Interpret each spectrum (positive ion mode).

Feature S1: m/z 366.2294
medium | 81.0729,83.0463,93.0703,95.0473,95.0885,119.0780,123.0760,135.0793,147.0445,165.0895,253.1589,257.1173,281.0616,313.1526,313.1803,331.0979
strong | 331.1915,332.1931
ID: Tentative composition C20H32NO5+. Confidence 0.54. Retention 2.9 min.
Peak assignments: 93.0703 C7H9+; 95.0473 C6H7O+; 135.0793 C9H11O+; 147.0445 C9H7O2+; 165.0895 C10H13O2+; 253.1589 C18H21O+; 313.1803 C20H25O3+ (loss of 2 H2O + NH3); 331.1915 C20H27O4+ (loss of H2O + NH3)

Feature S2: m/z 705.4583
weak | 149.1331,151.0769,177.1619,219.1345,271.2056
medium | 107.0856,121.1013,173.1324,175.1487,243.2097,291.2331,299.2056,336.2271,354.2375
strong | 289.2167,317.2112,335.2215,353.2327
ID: Tentative composition C40H65O10+. Confidence 0.79. Retention 3.1 min.
Peak assignments: 107.0856 C8H11+; 121.1013 C9H13+; 149.1331 C11H17+; 151.0769 C9H11O2+; 173.1324 C13H17+; 175.1487 C13H19+; 177.1619 C13H21+; 243.2097 C18H27+; 271.2056 C19H27O+; 289.2167 C19H29O2+; 291.2331 C19H31O2+; 317.2112 C20H29O3+; 335.2215 C20H31O4+; 353.2327 C20H33O5+

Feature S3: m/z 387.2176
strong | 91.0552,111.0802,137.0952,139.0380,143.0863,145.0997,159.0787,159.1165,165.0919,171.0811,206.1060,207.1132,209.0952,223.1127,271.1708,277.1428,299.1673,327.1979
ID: Tentative composition C23H31O5+. Confidence 0.66. Retention 3.6 min.
Peak assignments: 91.0552 C7H7+; 111.0802 C7H11O+; 137.0952 C9H13O+; 139.0380 C7H7O3+; 143.0863 C11H11+; 145.0997 C11H13+; 159.0787 C11H11O+; 159.1165 C12H15+; 165.0919 C10H13O2+; 171.0811 C12H11O+; 209.0952 C15H13O+; 223.1127 C16H15O+; 271.1708 C18H23O2+; 277.1428 C16H21O4+; 299.1673 C19H23O3+ (loss of C4H8O2); 327.1979 C21H27O3+ (loss of C2H4O2)
Chance of each structure for C23H30O5 [M+H]+: Anecortave acetate, CC(=O)OCC(=O)C1(O)CCC2C3CCC4=CC(=O)CCC4(C)C3=CCC21C 28%; other 72%

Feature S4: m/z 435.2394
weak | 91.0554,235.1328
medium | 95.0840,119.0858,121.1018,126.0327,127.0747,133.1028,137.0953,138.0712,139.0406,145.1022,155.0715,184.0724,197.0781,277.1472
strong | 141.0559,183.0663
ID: C24H35O7+; most likely C24H34O7 as [M+H]+. No structure assigned. Class: Pyrans. Confidence 0.78. Retention 3.0 min.
Peak assignments: 91.0554 C7H7+; 95.0840 C7H11+; 119.0858 C9H11+; 121.1018 C9H13+; 127.0747 C7H11O2+; 133.1028 C10H13+; 137.0953 C9H13O+; 139.0406 C7H7O3+; 141.0559 C7H9O3+; 145.1022 C11H13+; 155.0715 C8H11O3+; 183.0663 C9H11O4+; 235.1328 C14H19O3+
Chance of each structure for C24H34O7 [M+H]+: Methyl norpenicyrone, COc1cc(=O)oc(C(C)(O)C=C(C)C(OC)C(C)=CC2(C)OC(C)C3(C)OC23)c1C 44%; other 56%

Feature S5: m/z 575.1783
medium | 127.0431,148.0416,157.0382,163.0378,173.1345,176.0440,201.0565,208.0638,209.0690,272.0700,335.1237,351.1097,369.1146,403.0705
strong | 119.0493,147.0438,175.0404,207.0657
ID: Tentative composition C28H31O13+. Confidence 0.75. Retention 2.3 min.
Peak assignments: 119.0493 C8H7O+; 147.0438 C9H7O2+; 163.0378 C9H7O3+; 173.1345 C13H17+; 175.0404 C10H7O3+; 201.0565 C12H9O3+; 207.0657 C11H11O4+; 369.1146 C17H21O9+; 403.0705 C19H15O10+
Chance of each structure for C28H30O13 [M+H]+: COC(=O)C1(O)CC(OC(=O)C=Cc2ccc(O)c(O)c2)C(O)C(OC(=O)C=Cc2cc(OC)c(O)c(OC)c2)C1 15%; COC(=O)C1(O)CC(O)C(OC(=O)C=Cc2cc(OC)c(O)c(OC)c2)C(OC(=O)C=Cc2ccc(O)c(O)c2)C1 8%; COC(=O)C1(O)CC(O)C(OC(=O)C=Cc2ccc(O)c(O)c2)C(OC(=O)C=Cc2cc(OC)c(O)c(OC)c2)C1 7%; other 70%

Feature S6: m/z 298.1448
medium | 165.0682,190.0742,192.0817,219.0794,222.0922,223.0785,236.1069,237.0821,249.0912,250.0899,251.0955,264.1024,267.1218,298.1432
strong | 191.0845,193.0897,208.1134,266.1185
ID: Tentatively Erythraline, COC1C=CC2=CCN3CCc4cc5c(cc4C23C1)OCO5 (C18H19NO3, [M+H]+). Confidence 0.59. Retention 2.2 min.
Peak assignments: 165.0682 C13H9+; 191.0845 C15H11+; 192.0817 C14H10N+; 208.1134 C15H14N+ (loss of C3H6O3); 219.0794 C16H11O+ (loss of C2H9NO2); 222.0922 C15H12NO+ (loss of C3H8O2); 236.1069 C16H14NO+ (loss of C2H6O2); 249.0912 C17H13O2+ (loss of CH7NO); 264.1024 C17H14NO2+ (loss of CH6O); 266.1185 C17H16NO2+ (loss of CH4O); 298.1432 C18H20NO3+ precursor
Chance of each structure for C18H19NO3 [M+H]+: Erythraline, COC1C=CC2=CCN3CCc4cc5c(cc4C23C1)OCO5 59%; other 41%

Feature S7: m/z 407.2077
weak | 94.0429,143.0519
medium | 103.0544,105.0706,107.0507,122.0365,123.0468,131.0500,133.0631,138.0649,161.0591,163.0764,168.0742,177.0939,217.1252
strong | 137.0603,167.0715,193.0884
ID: Tentatively COc1cc(CCC(O)CC(O)CCc2cc(OC)c(O)c(OC)c2)ccc1O (C22H30O7, [M+H]+). Confidence 0.63. Retention 2.6 min.
Peak assignments: 103.0544 C8H7+; 105.0706 C8H9+; 107.0507 C7H7O+; 131.0500 C9H7O+; 133.0631 C9H9O+; 137.0603 C8H9O2+; 161.0591 C10H9O2+; 163.0764 C10H11O2+; 167.0715 C9H11O3+
Chance of each structure for C22H30O7 [M+H]+: COc1cc(CCC(O)CC(O)CCc2cc(OC)c(O)c(OC)c2)ccc1O 63%; other 37%

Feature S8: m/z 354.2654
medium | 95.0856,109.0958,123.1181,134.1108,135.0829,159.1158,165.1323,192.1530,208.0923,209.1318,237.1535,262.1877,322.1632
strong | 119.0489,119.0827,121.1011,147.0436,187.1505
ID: Tentative composition C20H36NO4+. Confidence 0.80. Retention 3.4 min.
Peak assignments: 95.0856 C7H11+; 119.0489 C8H7O+; 121.1011 C9H13+; 123.1181 C9H15+; 147.0436 C9H7O2+; 159.1158 C12H15+

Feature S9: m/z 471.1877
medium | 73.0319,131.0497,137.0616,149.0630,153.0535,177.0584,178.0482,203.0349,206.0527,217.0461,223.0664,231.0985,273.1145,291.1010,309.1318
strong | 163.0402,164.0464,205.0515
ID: C22H31O11+; most likely C22H30O11 as [M+H]+. No structure assigned. This scan alone may not settle the call. Confidence 0.86. Retention 2.4 min.
Peak assignments: 131.0497 C9H7O+; 137.0616 C8H9O2+; 153.0535 C8H9O3+; 163.0402 C9H7O3+; 203.0349 C11H7O4+; 205.0515 C11H9O4+; 273.1145 C16H17O4+; 291.1010 C19H15O3+; 309.1318 C16H21O6+
Chance of each structure for C22H30O11 [M+H]+: COc1cc2oc(=O)ccc2c(OC)c1CC(O)C(C)(C)OC1OC(CO)C(O)C(O)C1O 21%; COc1cc(OC)c2ccc(=O)oc2c1CC(O)C(C)(C)OC1OC(CO)C(O)C(O)C1O (in silico) 4%; COc1cc2oc(=O)ccc2c(OC)c1CC(OC1OC(CO)C(O)C(O)C1O)C(C)(C)O 3%; other 72%

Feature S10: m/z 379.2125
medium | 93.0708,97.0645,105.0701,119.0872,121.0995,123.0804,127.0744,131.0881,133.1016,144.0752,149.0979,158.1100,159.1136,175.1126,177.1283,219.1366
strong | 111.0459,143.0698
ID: Tentative composition C21H31O6+. Confidence 0.86. Retention 2.7 min.
Peak assignments: 93.0708 C7H9+; 97.0645 C6H9O+; 105.0701 C8H9+; 111.0459 C6H7O2+; 119.0872 C9H11+; 121.0995 C9H13+; 123.0804 C8H11O+; 127.0744 C7H11O2+; 133.1016 C10H13+; 143.0698 C7H11O3+; 149.0979 C10H13O+; 175.1126 C12H15O+; 177.1283 C12H17O+; 219.1366 C14H19O2+

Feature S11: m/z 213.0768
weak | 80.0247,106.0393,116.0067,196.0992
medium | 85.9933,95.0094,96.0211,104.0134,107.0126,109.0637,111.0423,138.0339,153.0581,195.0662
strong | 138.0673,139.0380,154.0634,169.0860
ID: Tentatively 3,4,5-Trimethoxybenzoic acid, COc1cc(C(=O)O)cc(OC)c1OC (C10H12O5, [M+H]+). Confidence 0.54. Retention 2.0 min.
Peak assignments: 109.0637 C7H9O+; 111.0423 C6H7O2+; 139.0380 C7H7O3+ (loss of C3H6O2); 169.0860 C9H13O3+ (loss of CO2); 195.0662 C10H11O4+ (loss of H2O)
Chance of each structure for C10H12O5 [M+H]+: 3,4,5-Trimethoxybenzoic acid, COc1cc(C(=O)O)cc(OC)c1OC 54%; other 46%

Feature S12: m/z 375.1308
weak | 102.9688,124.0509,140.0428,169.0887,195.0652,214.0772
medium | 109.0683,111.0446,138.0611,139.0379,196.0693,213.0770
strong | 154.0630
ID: [M+H]+ of C16H22O10; a weak lead is 1-O-(3,4,5-Trimethoxybenzoyl)-b-D-glucopyranoside, COc1cc(C(=O)OC2OC(CO)C(O)C(O)C2O)cc(OC)c1OC or something close to it. Confidence 0.57. Retention 2.1 min.
Peak assignments: 111.0446 C6H7O2+; 139.0379 C7H7O3+; 213.0770 C10H13O5+
Chance of each structure for C16H22O10 [M+H]+: 1-O-(3,4,5-Trimethoxybenzoyl)-b-D-glucopyranoside, COc1cc(C(=O)OC2OC(CO)C(O)C(O)C2O)cc(OC)c1OC 32%; other 68%

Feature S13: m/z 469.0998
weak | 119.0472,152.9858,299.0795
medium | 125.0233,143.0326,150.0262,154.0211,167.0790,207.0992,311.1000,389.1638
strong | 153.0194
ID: [M+H]+ of C20H20O13; a weak lead is ginnalin A, O=C(OCC1OCC(OC(=O)c2cc(O)c(O)c(O)c2)C(O)C1O)c1cc(O)c(O)c(O)c1 or something close to it. Confidence 0.58. Retention 1.9 min.
Peak assignments: 125.0233 C6H5O3+; 143.0326 C6H7O4+; 153.0194 C7H5O4+; 207.0992 C12H15O3+
Chance of each structure for C20H20O13 [M+H]+: ginnalin A, O=C(OCC1OCC(OC(=O)c2cc(O)c(O)c(O)c2)C(O)C1O)c1cc(O)c(O)c(O)c1 31%; O=C(OCC1OCC(O)C(OC(=O)c2cc(O)c(O)c(O)c2)C1O)c1cc(O)c(O)c(O)c1 4%; maplexin C, O=C(OC1COC(CO)C(O)C1OC(=O)c1cc(O)c(O)c(O)c1)c1cc(O)c(O)c(O)c1 4%; other 61%

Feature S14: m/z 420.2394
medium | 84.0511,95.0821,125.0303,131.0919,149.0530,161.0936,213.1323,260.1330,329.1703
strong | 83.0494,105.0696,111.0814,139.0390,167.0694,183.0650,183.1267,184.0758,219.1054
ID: Tentative composition C23H34NO6+. Confidence 0.66. Retention 3.6 min.
Peak assignments: 83.0494 C5H7O+; 105.0696 C8H9+; 111.0814 C7H11O+; 139.0390 C7H7O3+; 167.0694 C9H11O3+; 183.0650 C9H11O4+; 184.0758 C12H10NO+

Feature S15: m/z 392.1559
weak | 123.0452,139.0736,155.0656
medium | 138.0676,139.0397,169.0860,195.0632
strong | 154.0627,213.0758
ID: [M+NH4]+ of C16H22O10; a weak lead is 1-O-(3,4,5-Trimethoxybenzoyl)-b-D-glucopyranoside, COc1cc(C(=O)OC2OC(CO)C(O)C(O)C2O)cc(OC)c1OC or something close to it. Confidence 0.55. Retention 2.0 min.
Peak assignments: 139.0397 C7H7O3+; 169.0860 C9H13O3+; 195.0632 C10H11O4+; 213.0758 C10H13O5+
Chance of each structure for C16H22O10 [M+NH4]+: 1-O-(3,4,5-Trimethoxybenzoyl)-b-D-glucopyranoside, COc1cc(C(=O)OC2OC(CO)C(O)C(O)C2O)cc(OC)c1OC 55%; other 45%

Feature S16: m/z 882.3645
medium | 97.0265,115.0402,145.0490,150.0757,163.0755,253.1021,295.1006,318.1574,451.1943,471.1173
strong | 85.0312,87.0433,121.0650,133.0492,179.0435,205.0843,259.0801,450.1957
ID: Likely osmanthuside H, OCC1(O)COC(OCC2OC(OCCc3ccc(O)cc3)C(O)C(O)C2O)C1O or a close isomer (C19H28O11, [2M+NH4]+). Class: Phenols. This ion alone may not settle the call. Confidence 0.81. Retention 1.7 min.
Peak assignments: 87.0433 C4H7O2+; 97.0265 C5H5O2+; 115.0402 C5H7O3+; 121.0650 C8H9O+; 133.0492 C5H9O4+; 145.0490 C6H9O4+; 150.0757 C5H12NO4+; 163.0755 C10H11O2+; 205.0843 C12H13O3+; 253.1021 C20H13+; 259.0801 C11H15O7+; 295.1006 C11H19O9+; 318.1574 C14H24NO7+

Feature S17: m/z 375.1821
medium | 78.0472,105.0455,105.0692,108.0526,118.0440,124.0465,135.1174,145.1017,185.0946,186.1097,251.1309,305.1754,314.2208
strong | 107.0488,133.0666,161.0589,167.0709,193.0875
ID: C21H27O6+; most likely C21H26O6 as [M+H]+. No structure assigned. Confidence 0.74. Retention 2.6 min.
Peak assignments: 105.0692 C8H9+; 107.0488 C7H7O+; 133.0666 C9H9O+; 135.1174 C10H15+; 145.1017 C11H13+; 161.0589 C10H9O2+; 167.0709 C9H11O3+; 185.0946 C13H13O+; 193.0875 C11H13O3+; 305.1754 C18H25O4+ (loss of C3H2O2)
Chance of each structure for C21H26O6 [M+H]+: C=CCc1cc(OC)c(OC(C)C(O)c2ccc(O)c(OC)c2)c(OC)c1 14%; other 86%

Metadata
Instrument: Maxis II HD Bruker q-TOF
This injection: run type: standard
Data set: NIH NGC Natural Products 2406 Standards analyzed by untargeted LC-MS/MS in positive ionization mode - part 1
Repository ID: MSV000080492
